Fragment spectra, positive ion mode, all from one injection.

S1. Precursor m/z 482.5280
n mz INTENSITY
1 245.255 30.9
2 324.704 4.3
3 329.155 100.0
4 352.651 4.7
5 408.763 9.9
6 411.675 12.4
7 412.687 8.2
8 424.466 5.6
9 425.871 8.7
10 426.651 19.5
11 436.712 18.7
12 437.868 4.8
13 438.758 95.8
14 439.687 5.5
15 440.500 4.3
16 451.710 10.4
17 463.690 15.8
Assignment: Composition C32H68NO+; not identified further. This scan alone may not settle the call. Elutes at 4229 s.

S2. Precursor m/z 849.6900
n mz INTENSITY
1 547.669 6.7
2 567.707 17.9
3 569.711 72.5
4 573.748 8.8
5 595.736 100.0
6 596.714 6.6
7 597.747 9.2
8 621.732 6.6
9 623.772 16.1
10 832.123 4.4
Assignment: Ion formula probably C53H94NaO6+. This scan alone may not settle the call. Elutes at 4161 s.

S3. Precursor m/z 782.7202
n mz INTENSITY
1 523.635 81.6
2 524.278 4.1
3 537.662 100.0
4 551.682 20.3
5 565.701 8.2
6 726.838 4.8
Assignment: Composition C48H96NO6+; not identified further. This scan alone may not settle the call. Elutes at 4216 s.

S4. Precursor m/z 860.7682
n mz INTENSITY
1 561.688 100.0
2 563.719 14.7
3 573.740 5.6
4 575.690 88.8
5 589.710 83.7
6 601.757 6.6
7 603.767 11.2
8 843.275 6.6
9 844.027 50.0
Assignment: Ion formula probably C54H102NO6+. Elutes at 4218 s.

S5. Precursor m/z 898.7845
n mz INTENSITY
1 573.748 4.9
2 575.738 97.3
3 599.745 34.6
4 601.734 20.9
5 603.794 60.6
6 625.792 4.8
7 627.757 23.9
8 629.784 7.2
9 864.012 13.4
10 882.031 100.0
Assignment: Ion formula probably C57H104NO6+. Elutes at 4233 s.

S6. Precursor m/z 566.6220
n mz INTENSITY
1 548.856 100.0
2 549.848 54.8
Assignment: Likely inorganic or metal-containing ion. This scan alone may not settle the call. Elutes at 4157 s.

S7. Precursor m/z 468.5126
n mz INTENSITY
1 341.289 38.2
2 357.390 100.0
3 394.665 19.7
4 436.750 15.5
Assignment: Ion formula probably C31H66NO+. Elutes at 4213 s.

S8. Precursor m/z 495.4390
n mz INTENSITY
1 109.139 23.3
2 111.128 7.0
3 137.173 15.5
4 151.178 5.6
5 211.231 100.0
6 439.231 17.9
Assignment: Composition C31H59O4+; not identified further. This scan alone may not settle the call. Much of the strong signal is not assigned to this ion. Elutes at 4189 s.

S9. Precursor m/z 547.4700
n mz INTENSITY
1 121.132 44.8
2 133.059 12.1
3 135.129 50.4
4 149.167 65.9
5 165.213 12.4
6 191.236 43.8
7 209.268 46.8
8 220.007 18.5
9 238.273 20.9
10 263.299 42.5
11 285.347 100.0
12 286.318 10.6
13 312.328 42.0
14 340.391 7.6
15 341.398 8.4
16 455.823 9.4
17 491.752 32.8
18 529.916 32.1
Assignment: Composition C35H63O4+; not identified further. This scan alone may not settle the call. Elutes at 4204 s.

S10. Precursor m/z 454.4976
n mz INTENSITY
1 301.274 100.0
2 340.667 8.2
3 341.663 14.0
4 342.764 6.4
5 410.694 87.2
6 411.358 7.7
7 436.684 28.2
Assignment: Ion formula probably C30H64NO+. Elutes at 4141 s.

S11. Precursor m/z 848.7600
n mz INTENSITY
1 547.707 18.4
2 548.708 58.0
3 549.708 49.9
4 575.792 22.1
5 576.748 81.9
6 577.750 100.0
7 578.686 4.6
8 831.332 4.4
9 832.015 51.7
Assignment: Ion formula probably C53H100NO6+. The selected precursor is its M+2 isotope peak. Elutes at 4192 s.

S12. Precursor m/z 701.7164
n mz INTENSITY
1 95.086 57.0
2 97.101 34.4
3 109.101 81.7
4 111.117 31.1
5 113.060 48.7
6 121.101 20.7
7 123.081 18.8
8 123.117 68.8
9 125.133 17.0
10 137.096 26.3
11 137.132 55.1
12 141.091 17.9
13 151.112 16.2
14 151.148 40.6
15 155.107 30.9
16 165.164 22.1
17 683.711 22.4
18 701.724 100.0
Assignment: Neutral losses: H2O to 683.711. Tentative formulas, best first: C48H93O2+ (100% of fragment height). If C48H93O2+: fragment formulas: 683.711 C48H91O+, 165.164 C12H21+, 155.107 C9H15O2+, 151.148 C11H19+, 151.112 C10H15O+, 141.091 C8H13O2+, 137.132 C10H17+, 137.096 C9H13O+, 125.133 C9H17+, 123.117 C9H15+, 123.081 C8H11O+, 121.101 C9H13+, 113.060 C6H9O2+, 111.117 C8H15+, 109.101 C8H13+, 97.101 C7H13+, 95.086 C7H11+. Elutes at 4158 s.

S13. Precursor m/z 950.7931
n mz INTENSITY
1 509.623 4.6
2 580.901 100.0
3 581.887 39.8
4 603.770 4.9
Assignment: Ion formula probably C57H108NO9+. This scan alone may not settle the call. Much of the strong signal is not assigned to this ion. Elutes at 4177 s.

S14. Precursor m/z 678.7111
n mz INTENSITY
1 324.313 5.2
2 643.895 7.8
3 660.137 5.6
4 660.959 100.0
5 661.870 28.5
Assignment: Ion formula probably C45H92NO2+. This scan alone may not settle the call. Elutes at 4154 s.

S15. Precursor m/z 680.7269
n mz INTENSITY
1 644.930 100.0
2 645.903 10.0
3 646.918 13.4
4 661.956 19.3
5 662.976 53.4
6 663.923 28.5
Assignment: Likely inorganic or metal-containing ion. This scan alone may not settle the call. Elutes at 4148 s.

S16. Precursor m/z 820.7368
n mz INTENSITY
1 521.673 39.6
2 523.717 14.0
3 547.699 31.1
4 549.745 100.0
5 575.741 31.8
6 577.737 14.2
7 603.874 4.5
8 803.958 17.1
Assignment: Composition C51H98NO6+; not identified further. This scan alone may not settle the call. Much of the strong signal is not assigned to this ion. Elutes at 4201 s.

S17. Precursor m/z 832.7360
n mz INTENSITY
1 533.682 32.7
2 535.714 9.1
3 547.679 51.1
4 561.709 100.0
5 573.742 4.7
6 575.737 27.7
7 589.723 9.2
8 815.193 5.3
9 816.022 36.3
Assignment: Ion formula probably C52H98NO6+. Elutes at 4170 s.

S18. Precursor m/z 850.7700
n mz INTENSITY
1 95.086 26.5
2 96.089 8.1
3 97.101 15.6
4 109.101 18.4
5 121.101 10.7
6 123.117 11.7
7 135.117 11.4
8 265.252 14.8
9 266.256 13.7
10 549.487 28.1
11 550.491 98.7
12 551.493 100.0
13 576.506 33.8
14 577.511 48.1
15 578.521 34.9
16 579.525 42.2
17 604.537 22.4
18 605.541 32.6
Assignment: Low-mass fragments fit 135.117 C10H15+, 123.117 C9H15+, 121.101 C9H13+, 109.101 C8H13+, 97.101 C7H13+, 95.086 C7H11+. Elutes at 4237 s.

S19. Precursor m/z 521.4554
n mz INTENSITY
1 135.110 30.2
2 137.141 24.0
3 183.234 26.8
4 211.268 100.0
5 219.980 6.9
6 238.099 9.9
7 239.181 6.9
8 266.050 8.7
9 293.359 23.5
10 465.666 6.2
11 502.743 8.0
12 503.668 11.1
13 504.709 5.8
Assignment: Composition C33H61O4+; not identified further. This scan alone may not settle the call. Elutes at 4192 s.

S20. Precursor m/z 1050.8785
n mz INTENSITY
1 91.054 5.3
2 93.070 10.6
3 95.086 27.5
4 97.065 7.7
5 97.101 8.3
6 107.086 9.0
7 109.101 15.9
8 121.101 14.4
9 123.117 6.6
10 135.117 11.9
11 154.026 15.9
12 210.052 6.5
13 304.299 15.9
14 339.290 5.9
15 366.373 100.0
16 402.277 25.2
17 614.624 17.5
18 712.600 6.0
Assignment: Low-mass fragments fit 135.117 C10H15+, 123.117 C9H15+, 121.101 C9H13+, 109.101 C8H13+, 107.086 C8H11+, 97.101 C7H13+, 95.086 C7H11+, 93.070 C7H9+, 91.054 C7H7+. Elutes at 4180 s.

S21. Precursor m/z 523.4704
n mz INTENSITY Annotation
1 95.086 50.9 C7H11+
2 97.101 17.5 C7H13+
3 109.101 36.1 C8H13+
4 111.117 10.8 C8H15+
5 123.117 19.7 C9H15+
6 137.132 9.9 C10H17+
7 151.148 3.8 C11H19+
8 193.194 3.3 C14H25+
9 211.205 19.4 C14H27O+
10 239.237 11.1 C16H31O+
11 254.284 11.3
12 255.286 2.1
13 268.300 5.7
14 282.315 5.3
15 296.331 2.8
16 504.554 2.6
17 523.471 100.0 C33H63O4+ (precursor)
Assignment: Ion formula probably C33H63O4+. Elutes at 4186 s.

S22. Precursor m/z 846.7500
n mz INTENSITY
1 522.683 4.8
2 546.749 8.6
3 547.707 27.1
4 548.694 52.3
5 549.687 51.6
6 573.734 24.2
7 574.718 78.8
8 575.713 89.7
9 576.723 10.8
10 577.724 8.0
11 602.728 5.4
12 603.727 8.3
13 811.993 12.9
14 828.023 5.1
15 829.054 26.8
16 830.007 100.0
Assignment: Composition C53H100NO6+; not identified further. This scan alone may not settle the call. Elutes at 4151 s.

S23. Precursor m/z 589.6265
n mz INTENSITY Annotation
1 93.070 8.3 C7H9+
2 95.086 73.4 C7H11+
3 97.101 54.9 C7H13+
4 99.081 27.2 C6H11O+
5 107.086 7.6 C8H11+
6 109.101 100.0 C8H13+
7 111.117 36.6 C8H15+
8 121.101 19.1 C9H13+
9 123.117 92.8 C9H15+
10 125.133 11.3 C9H17+
11 135.117 9.1 C10H15+
12 137.133 36.2 C10H17+
13 151.148 40.0 C11H19+
14 165.164 16.7 C12H21+
15 320.334 7.7
16 348.363 19.9
17 349.363 7.8
18 572.613 8.3
Assignment: Ion formula probably C41H81O+. Elutes at 4152 s.

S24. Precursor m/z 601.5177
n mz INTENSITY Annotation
1 93.070 11.0 C7H9+
2 95.086 48.4 C7H11+
3 97.101 16.9 C7H13+
4 107.086 9.2 C8H11+
5 109.101 29.8 C8H13+
6 111.117 6.7 C8H15+
7 121.101 21.3 C9H13+
8 123.117 14.6 C9H15+
9 135.117 20.5 C10H15+
10 137.132 9.5 C10H17+
11 147.117 6.3 C11H15+
12 149.132 11.7 C11H17+
13 163.148 7.2 C12H19+
14 245.226 7.5 C18H29+
15 263.237 12.7 C18H31O+
16 265.252 12.7 C18H33O+
17 545.492 6.8 C36H65O3+
18 601.518 100.0 C39H69O4+ (precursor)
Assignment: Ion C39H69O4+, likely [M+H-H2O]+ of C39H70O5; structure open. Elutes at 4206 s.

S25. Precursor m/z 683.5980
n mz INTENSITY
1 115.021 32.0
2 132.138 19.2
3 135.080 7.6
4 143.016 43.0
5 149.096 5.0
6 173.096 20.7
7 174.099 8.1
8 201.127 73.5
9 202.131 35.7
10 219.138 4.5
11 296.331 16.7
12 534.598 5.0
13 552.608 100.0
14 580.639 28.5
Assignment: Ion formula probably C42H83O4S+. This scan alone may not settle the call. Elutes at 4184 s.

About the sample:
Species: Homo sapiens
Instrument: LTQ Orbitrap Velos
Material: primary human airway epithelial cells
Time: 48 h
Method: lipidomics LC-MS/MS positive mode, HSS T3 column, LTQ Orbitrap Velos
Treatment: icMERS-CoV infection
Study: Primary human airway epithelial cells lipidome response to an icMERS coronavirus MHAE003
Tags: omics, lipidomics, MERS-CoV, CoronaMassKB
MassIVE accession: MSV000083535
